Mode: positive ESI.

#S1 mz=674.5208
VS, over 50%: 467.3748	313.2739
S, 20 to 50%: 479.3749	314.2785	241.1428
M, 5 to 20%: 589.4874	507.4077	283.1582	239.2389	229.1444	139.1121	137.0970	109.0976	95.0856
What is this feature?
Tentative composition C37H72NO9+. Another ion of the same compound would help confirm this. Observed at 15.0 min.

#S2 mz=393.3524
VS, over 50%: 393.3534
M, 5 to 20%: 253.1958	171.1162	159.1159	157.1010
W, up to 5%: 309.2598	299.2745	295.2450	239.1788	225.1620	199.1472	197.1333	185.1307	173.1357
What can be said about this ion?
Fragments with one fitting formula: 171.1162 C13H15+, 159.1159 C12H15+, 157.1010 C12H13+. Formula: undetermined. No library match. Observed at 15.0 min.

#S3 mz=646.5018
VS, over 50%: 611.4637 [C39H63O5+ loss of H2O + NH3]	335.2600 [C24H33N+•]	333.2437 [C24H31N+•]
S, 20 to 50%: 277.1818 [C20H23N+•]	259.2064
M, 5 to 20%: 612.4676	351.2189 [C23H29NO2+•]	336.2635	261.2215 [C18H29O+]	241.1957 [C18H25+]	161.1326 [C12H17+]	147.1175	133.1005	121.1003
Annotation?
Tentative composition C39H68NO6+. Observed at 14.9 min.

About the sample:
Species: Euphorbia segetalis
Mass spectrometer: Maxis II q-TOF
Preparation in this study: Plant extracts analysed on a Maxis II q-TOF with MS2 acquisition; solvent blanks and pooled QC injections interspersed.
Dataset: Various plant parts
Repository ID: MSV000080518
